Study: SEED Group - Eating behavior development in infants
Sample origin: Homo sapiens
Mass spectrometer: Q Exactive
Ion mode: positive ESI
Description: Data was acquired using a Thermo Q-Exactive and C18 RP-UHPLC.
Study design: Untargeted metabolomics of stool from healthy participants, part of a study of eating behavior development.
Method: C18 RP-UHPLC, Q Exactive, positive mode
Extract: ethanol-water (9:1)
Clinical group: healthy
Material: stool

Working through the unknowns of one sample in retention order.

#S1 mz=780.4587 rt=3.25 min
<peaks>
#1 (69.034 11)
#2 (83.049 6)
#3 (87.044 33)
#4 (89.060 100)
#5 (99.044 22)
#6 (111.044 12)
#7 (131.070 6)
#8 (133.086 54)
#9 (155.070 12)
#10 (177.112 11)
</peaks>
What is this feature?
Low-mass fragments fit 155.070 C8H11O3+, 131.070 C6H11O3+, 111.044 C6H7O2+, 99.044 C5H7O2+, 89.060 C4H9O2+, 87.044 C4H7O2+, 83.049 C5H7O+, 69.034 C4H5O+. No formula scored well. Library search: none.

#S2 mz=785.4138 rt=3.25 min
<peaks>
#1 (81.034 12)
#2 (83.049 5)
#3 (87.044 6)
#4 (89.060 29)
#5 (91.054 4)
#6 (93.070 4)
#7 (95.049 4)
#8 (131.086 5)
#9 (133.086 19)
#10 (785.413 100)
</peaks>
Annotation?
Low-mass fragments fit 131.086 C10H11+, 95.049 C6H7O+, 93.070 C7H9+, 91.054 C7H7+, 89.060 C4H9O2+, 87.044 C4H7O2+, 83.049 C5H7O+, 81.034 C5H5O+. No formula scored well. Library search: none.

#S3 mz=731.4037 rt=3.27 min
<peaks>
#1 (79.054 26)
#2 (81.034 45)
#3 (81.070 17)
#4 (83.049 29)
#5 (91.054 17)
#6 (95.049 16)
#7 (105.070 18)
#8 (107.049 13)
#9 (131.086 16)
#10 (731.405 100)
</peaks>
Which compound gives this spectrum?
Low-mass fragments fit 131.086 C10H11+, 105.070 C8H9+, 95.049 C6H7O+, 91.054 C7H7+, 83.049 C5H7O+, 81.070 C6H9+, 81.034 C5H5O+, 79.054 C6H7+. No formula scored well. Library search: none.

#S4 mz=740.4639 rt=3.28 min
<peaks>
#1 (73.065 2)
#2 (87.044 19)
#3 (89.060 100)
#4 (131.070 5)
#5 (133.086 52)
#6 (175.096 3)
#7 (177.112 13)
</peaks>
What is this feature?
[M+NH4]+ of C32H66O17, probably HO-PEG16-OH, OCCOCCOCCOCCOCCOCCOCCOCCOCCOCCOCCOCCOCCOCCOCCOCCO.
Structure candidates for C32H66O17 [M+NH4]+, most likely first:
- HO-PEG16-OH, OCCOCCOCCOCCOCCOCCOCCOCCOCCOCCOCCOCCOCCOCCOCCOCCO, p=84%
- something else, p=16%
Peak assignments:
- 87.044: C4H7O2+
- 89.060: C4H9O2+
- 131.070: C6H11O3+
- 177.112: C8H17O4+

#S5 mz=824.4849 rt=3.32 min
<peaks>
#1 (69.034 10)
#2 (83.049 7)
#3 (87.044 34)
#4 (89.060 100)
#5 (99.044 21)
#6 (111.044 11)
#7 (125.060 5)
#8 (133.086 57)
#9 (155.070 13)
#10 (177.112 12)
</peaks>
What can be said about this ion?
Tentative composition C36H74NO19+.
Structure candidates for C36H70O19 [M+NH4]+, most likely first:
- OCCOCCOCCOCCOCCOCCOCCOCCOC1COC2C(OCCOCCOCCOCCOCCOCCOCCO)COC12 (in silico), p=9%
- OCCOCCOCCOCCOCCOCCOCCOCCOCCOC1COC2C(OCCOCCOCCOCCOCCOCCO)COC12 (in silico), p=3%
- something else, p=88%
Peak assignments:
- 69.034: C4H5O+
- 83.049: C5H7O+
- 87.044: C4H7O2+
- 89.060: C4H9O2+
- 99.044: C5H7O2+
- 111.044: C6H7O2+
- 125.060: C7H9O2+
- 155.070: C8H11O3+
- 177.112: C8H17O4+

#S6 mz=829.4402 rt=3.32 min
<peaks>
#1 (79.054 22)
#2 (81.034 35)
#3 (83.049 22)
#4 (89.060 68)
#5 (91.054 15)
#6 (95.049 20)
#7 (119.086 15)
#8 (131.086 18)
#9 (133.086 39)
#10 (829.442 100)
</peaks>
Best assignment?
Low-mass fragments fit 131.086 C10H11+, 119.086 C9H11+, 95.049 C6H7O+, 91.054 C7H7+, 89.060 C4H9O2+, 83.049 C5H7O+, 81.034 C5H5O+, 79.054 C6H7+. No formula scored well. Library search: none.

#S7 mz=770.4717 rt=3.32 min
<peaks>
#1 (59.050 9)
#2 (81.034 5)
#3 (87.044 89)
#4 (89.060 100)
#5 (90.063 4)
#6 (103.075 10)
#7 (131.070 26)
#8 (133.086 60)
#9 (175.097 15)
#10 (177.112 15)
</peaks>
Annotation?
Tentative composition C33H72NO18+.
Peak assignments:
- 59.050: C3H7O+
- 81.034: C5H5O+
- 87.044: C4H7O2+
- 89.060: C4H9O2+
- 103.075: C5H11O2+
- 131.070: C6H11O3+
- 175.097: C8H15O4+
- 177.112: C8H17O4+

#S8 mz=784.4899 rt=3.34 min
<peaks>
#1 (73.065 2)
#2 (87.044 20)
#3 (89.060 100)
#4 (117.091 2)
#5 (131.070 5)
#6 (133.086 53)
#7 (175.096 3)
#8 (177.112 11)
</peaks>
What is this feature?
[M+NH4]+ of C34H70O18, probably HO-PEG17-OH, OCCOCCOCCOCCOCCOCCOCCOCCOCCOCCOCCOCCOCCOCCOCCOCCOCCO.
Structure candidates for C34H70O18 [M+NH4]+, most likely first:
- HO-PEG17-OH, OCCOCCOCCOCCOCCOCCOCCOCCOCCOCCOCCOCCOCCOCCOCCOCCOCCO, p=87%
- something else, p=13%
Peak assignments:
- 87.044: C4H7O2+
- 89.060: C4H9O2+
- 131.070: C6H11O3+
- 177.112: C8H17O4+

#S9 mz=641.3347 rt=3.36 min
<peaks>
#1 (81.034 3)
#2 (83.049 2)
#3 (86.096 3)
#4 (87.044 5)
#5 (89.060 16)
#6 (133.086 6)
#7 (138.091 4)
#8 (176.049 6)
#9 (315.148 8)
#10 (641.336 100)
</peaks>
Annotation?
Tentative composition C25H49N6O13+.
Structure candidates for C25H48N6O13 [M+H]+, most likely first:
- [N-]=[N+]=NCOCCOCCOCCOCCOCCOCCOCCOCCOCCOCCOCCOCC(=O)N=[N+]=[N-], p=10%
- something else, p=90%
Peak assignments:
- 81.034: C5H5O+
- 83.049: C5H7O+
- 86.096: C5H12N+
- 87.044: C4H7O2+
- 89.060: C4H9O2+
- 138.091: C8H12NO+
- 315.148: C21H19N2O+
- 641.336: precursor

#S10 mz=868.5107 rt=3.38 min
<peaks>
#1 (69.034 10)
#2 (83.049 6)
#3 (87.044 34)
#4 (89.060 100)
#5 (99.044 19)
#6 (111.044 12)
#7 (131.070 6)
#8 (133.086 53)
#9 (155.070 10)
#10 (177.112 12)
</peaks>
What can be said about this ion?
Low-mass fragments fit 155.070 C8H11O3+, 131.070 C6H11O3+, 111.044 C6H7O2+, 99.044 C5H7O2+, 89.060 C4H9O2+, 87.044 C4H7O2+, 83.049 C5H7O+, 69.034 C4H5O+. No formula scored well. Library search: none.

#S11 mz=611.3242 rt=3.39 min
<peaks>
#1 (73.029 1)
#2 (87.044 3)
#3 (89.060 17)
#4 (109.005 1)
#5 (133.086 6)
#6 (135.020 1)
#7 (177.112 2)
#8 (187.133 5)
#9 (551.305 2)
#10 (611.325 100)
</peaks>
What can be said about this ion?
Likely formula C26H52O14 ([M+Na]+, ion C26H52NaO14+). Another ion of the same compound would help confirm this.
Peak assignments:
- 87.044: C4H7O2+
- 89.060: C4H9O2+
- 177.112: C8H17O4+
- 187.133: C10H19O3+
- 551.305: C24H48NaO12+ loss of C2H4O2
- 611.325: precursor

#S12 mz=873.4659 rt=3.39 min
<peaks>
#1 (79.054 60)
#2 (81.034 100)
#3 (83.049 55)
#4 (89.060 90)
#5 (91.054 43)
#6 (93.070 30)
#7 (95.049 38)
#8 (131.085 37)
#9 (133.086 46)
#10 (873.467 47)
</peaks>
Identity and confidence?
Low-mass fragments fit 131.085 C10H11+, 95.049 C6H7O+, 93.070 C7H9+, 91.054 C7H7+, 89.060 C4H9O2+, 83.049 C5H7O+, 81.034 C5H5O+, 79.054 C6H7+. No formula scored well. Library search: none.

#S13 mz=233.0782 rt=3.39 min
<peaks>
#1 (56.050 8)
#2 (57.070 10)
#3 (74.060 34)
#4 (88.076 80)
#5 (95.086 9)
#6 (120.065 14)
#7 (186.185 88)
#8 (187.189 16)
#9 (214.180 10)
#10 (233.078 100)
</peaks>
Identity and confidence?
Tentative composition C11H14NaO4+. This scan alone may not settle the call.

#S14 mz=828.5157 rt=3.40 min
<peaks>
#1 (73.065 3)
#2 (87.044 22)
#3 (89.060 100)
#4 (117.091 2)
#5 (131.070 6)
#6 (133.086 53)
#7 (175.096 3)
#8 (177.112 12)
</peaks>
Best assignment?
[M+NH4]+ of C36H74O19, probably OCCOCCOCCOCCOCCOCCOCCOCCOCCOCCOCCOCCOCCOCCOCCOCCOCCOCCO.
Structure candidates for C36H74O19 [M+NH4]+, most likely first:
- OCCOCCOCCOCCOCCOCCOCCOCCOCCOCCOCCOCCOCCOCCOCCOCCOCCOCCO, p=70%
- something else, p=30%
Peak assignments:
- 87.044: C4H7O2+
- 89.060: C4H9O2+
- 131.070: C6H11O3+
- 177.112: C8H17O4+

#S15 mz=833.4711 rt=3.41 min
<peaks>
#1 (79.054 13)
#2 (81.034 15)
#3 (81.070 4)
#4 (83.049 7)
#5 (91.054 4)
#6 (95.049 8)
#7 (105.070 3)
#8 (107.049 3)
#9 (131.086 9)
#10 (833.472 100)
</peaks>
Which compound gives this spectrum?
Tentatively OCCOCCOCCOCCOCCOCCOCCOCCOCCOCCOCCOCCOCCOCCOCCOCCOCCOCCO (C36H74O19, [M+Na]+). Another ion of the same compound would help confirm this.
Peak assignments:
- 79.054: C6H7+
- 81.034: C5H5O+
- 81.070: C6H9+
- 83.049: C5H7O+
- 91.054: C7H7+
- 95.049: C6H7O+
- 105.070: C8H9+
- 107.049: C7H7O+
- 131.086: C10H11+
- 833.472: precursor

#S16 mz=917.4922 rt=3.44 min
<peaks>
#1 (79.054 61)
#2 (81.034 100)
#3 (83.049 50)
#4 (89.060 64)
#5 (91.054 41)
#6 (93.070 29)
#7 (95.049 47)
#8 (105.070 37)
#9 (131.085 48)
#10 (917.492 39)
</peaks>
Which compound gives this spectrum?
Low-mass fragments fit 131.085 C10H11+, 105.070 C8H9+, 95.049 C6H7O+, 93.070 C7H9+, 91.054 C7H7+, 89.060 C4H9O2+, 83.049 C5H7O+, 81.034 C5H5O+, 79.054 C6H7+. No formula scored well. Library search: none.

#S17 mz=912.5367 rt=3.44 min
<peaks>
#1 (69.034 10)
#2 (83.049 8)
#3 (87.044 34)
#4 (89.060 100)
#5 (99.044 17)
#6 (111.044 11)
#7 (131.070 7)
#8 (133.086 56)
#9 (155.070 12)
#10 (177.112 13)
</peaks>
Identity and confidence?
Low-mass fragments fit 155.070 C8H11O3+, 131.070 C6H11O3+, 111.044 C6H7O2+, 99.044 C5H7O2+, 89.060 C4H9O2+, 87.044 C4H7O2+, 83.049 C5H7O+, 69.034 C4H5O+. No formula scored well. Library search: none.

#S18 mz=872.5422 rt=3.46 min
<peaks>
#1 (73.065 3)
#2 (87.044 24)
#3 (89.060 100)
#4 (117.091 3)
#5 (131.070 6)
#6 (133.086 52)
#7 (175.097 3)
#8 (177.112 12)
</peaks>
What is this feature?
[M+NH4]+ of C38H78O20, probably OCCOCCOCCOCCOCCOCCOCCOCCOCCOCCOCCOCCOCCOCCOCCOCCOCCOCCOCCO.
Structure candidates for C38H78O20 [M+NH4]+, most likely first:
- OCCOCCOCCOCCOCCOCCOCCOCCOCCOCCOCCOCCOCCOCCOCCOCCOCCOCCOCCO, p=73%
- something else, p=27%
Peak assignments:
- 87.044: C4H7O2+
- 89.060: C4H9O2+
- 131.070: C6H11O3+
- 177.112: C8H17O4+

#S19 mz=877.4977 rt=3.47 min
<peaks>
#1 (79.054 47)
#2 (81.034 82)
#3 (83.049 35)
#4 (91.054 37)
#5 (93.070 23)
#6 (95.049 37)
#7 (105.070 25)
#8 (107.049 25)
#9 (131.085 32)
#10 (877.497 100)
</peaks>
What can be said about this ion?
Tentatively OCCOCCOCCOCCOCCOCCOCCOCCOCCOCCOCCOCCOCCOCCOCCOCCOCCOCCOCCO (C38H78O20, [M+Na]+). Another ion of the same compound would help confirm this.
Peak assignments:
- 79.054: C6H7+
- 81.034: C5H5O+
- 83.049: C5H7O+
- 91.054: C7H7+
- 93.070: C7H9+
- 95.049: C6H7O+
- 105.070: C8H9+
- 107.049: C7H7O+
- 131.085: C10H11+
- 877.497: precursor

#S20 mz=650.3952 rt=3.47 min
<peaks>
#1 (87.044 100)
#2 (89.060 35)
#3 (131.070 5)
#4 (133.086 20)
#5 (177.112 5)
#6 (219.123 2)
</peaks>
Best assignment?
[M+NH4]+ of C28H56O15, probably CC(=O)OCCOCCOCCOCCOCCOCCOCCOCCOCCOCCOCCOCCOCCO.
Structure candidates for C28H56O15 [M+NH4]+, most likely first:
- CC(=O)OCCOCCOCCOCCOCCOCCOCCOCCOCCOCCOCCOCCOCCO, p=75%
- something else, p=25%
Peak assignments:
- 87.044: C4H7O2+
- 89.060: C4H9O2+
- 131.070: C6H11O3+
- 177.112: C8H17O4+

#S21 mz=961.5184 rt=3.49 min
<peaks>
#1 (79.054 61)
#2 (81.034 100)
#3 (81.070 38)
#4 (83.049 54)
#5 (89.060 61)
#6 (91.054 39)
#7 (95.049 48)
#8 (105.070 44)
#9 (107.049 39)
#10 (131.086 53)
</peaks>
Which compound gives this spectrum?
Low-mass fragments fit 131.086 C10H11+, 107.049 C7H7O+, 105.070 C8H9+, 95.049 C6H7O+, 91.054 C7H7+, 89.060 C4H9O2+, 83.049 C5H7O+, 81.070 C6H9+, 81.034 C5H5O+, 79.054 C6H7+. No formula scored well. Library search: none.

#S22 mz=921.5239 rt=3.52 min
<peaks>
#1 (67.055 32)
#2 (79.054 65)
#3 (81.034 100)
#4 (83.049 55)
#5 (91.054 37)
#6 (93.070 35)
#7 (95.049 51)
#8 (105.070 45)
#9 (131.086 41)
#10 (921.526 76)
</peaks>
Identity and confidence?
Tentatively OCCOCCOCCOCCOCCOCCOCCOCCOCCOCCOCCOCCOCCOCCOCCOCCOCCOCCOCCOCCO (C40H82O21, [M+Na]+). This scan alone may not settle the call.
Structure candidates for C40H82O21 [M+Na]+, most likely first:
- OCCOCCOCCOCCOCCOCCOCCOCCOCCOCCOCCOCCOCCOCCOCCOCCOCCOCCOCCOCCO, p=60%
- something else, p=40%
Peak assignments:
- 67.055: C5H7+
- 79.054: C6H7+
- 81.034: C5H5O+
- 83.049: C5H7O+
- 91.054: C7H7+
- 93.070: C7H9+
- 95.049: C6H7O+
- 105.070: C8H9+
- 131.086: C10H11+
- 921.526: precursor

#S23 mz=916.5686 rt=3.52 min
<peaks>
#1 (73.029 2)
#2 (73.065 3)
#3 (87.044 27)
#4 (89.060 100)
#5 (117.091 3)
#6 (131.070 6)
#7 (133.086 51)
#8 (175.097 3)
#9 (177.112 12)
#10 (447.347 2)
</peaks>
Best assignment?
[M+NH4]+ of C40H82O21, probably OCCOCCOCCOCCOCCOCCOCCOCCOCCOCCOCCOCCOCCOCCOCCOCCOCCOCCOCCOCCO. Likely class: Organooxygen compounds.
Structure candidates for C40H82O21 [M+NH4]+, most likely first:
- OCCOCCOCCOCCOCCOCCOCCOCCOCCOCCOCCOCCOCCOCCOCCOCCOCCOCCOCCOCCO, p=77%
- something else, p=23%
Peak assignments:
- 87.044: C4H7O2+
- 89.060: C4H9O2+
- 131.070: C6H11O3+
- 177.112: C8H17O4+

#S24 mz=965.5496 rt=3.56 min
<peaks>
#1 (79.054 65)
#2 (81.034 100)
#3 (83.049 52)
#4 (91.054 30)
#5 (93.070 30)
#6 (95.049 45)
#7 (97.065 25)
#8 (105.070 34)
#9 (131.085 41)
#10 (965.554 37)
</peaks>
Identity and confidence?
Tentative composition C44H85O22+. Another ion of the same compound would help confirm this.
Peak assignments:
- 79.054: C6H7+
- 81.034: C5H5O+
- 83.049: C5H7O+
- 91.054: C7H7+
- 93.070: C7H9+
- 95.049: C6H7O+
- 97.065: C6H9O+
- 105.070: C8H9+
- 131.085: C10H11+
- 965.554: precursor

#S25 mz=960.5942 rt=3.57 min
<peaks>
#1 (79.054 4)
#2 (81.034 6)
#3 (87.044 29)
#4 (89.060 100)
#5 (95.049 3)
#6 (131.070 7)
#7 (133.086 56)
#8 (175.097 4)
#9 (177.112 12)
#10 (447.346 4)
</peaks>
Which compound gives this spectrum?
[M+NH4]+ of C42H86O22, probably OCCOCCOCCOCCOCCOCCOCCOCCOCCOCCOCCOCCOCCOCCOCCOCCOCCOCCOCCOCCOCCO. This scan alone may not settle the call.
Structure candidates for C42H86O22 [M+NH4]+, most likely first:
- OCCOCCOCCOCCOCCOCCOCCOCCOCCOCCOCCOCCOCCOCCOCCOCCOCCOCCOCCOCCOCCO, p=71%
- something else, p=29%
Peak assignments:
- 79.054: C6H7+
- 81.034: C5H5O+
- 87.044: C4H7O2+
- 89.060: C4H9O2+
- 131.070: C6H11O3+
- 175.097: C8H15O4+
- 177.112: C8H17O4+

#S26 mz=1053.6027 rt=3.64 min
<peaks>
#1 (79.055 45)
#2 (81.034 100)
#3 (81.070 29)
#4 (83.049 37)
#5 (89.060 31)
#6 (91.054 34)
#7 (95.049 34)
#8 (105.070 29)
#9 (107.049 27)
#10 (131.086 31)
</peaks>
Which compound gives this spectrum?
Tentatively OCCOCCOCCOCCOCCOCCOCCOCCOCCOCCOCCOCCOCCOCCOCCOCCOCCOCCOCCOCCOCCOCCOCCO (C46H94O24, [M+Na]+). Another ion of the same compound would help confirm this.
Peak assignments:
- 79.055: C6H7+
- 81.034: C5H5O+
- 81.070: C6H9+
- 83.049: C5H7O+
- 89.060: C4H9O2+
- 91.054: C7H7+
- 95.049: C6H7O+
- 105.070: C8H9+
- 107.049: C7H7O+
- 131.086: C10H11+

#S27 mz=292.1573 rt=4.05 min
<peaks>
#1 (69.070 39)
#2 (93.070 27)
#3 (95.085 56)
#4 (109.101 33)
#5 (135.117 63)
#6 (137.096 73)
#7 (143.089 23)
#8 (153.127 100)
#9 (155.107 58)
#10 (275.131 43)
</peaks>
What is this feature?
Likely formula C13H22O4S ([M+NH4]+, ion C13H26NO4S+).
Peak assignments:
- 69.070: C5H9+
- 93.070: C7H9+ loss of C6H17NO4S
- 95.085: C7H11+ loss of C6H15NO4S
- 109.101: C8H13+ loss of C5H13NO4S
- 135.117: C10H15+ loss of C3H11NO4S
- 137.096: C9H13O+ loss of C4H13NO3S
- 143.089: C8H15S+ loss of C5H11NO4
- 153.127: C10H17O+ loss of C3H9NO3S
- 155.107: C9H15O2+ loss of C4H11NO2S
- 275.131: C13H23O4S+ loss of NH3

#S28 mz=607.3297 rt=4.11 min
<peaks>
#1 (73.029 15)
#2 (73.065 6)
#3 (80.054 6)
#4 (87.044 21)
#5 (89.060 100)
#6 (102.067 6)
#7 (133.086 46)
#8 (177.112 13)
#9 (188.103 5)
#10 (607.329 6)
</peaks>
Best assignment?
Tentative composition C29H51O13+. This scan alone may not settle the call.
Structure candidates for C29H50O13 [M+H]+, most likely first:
- O=Cc1ccc(OCCOCCOCCOCCOCCOCCOCCOCCOCCOCCOCCO)cc1, p=15%
- something else, p=85%
Peak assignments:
- 73.029: C3H5O2+
- 73.065: C4H9O+
- 87.044: C4H7O2+
- 89.060: C4H9O2+
- 177.112: C8H17O4+
- 607.329: precursor

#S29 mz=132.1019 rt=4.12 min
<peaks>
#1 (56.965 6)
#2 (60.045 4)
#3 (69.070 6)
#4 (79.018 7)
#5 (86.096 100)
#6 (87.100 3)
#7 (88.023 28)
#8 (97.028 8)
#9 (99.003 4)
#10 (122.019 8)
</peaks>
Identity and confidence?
[M+H]+ of C6H13NO2; a weak lead is Leucine, CC(C)CC(N)C(=O)O or something close to it.
Structure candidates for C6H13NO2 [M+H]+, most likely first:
- Leucine, CC(C)CC(N)C(=O)O, p=50%
- Isoleucine, CCC(C)C(N)C(=O)O, p=8%
- Norleucine, CCCCC(N)C(=O)O, p=3%
- something else, p=39%
Peak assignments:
- 69.070: C5H9+ loss of CH5NO2
- 86.096: C5H12N+ loss of CH2O2

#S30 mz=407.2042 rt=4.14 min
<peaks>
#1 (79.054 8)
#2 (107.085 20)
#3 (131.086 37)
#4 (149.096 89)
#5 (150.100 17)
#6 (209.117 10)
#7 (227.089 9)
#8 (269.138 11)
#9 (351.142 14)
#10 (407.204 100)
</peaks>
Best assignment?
Likely formula C20H32O7 ([M+Na]+, ion C20H32NaO7+).
Peak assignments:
- 79.054: C6H7+
- 107.085: C8H11+
- 131.086: C10H11+
- 149.096: C10H13O+
- 209.117: C12H17O3+ loss of C8H15NaO4
- 227.089: C9H16NaO5+ loss of C11H16O2
- 269.138: C14H21O5+ loss of C6H11NaO2
- 351.142: C16H24NaO7+ loss of C4H8
- 407.204: precursor
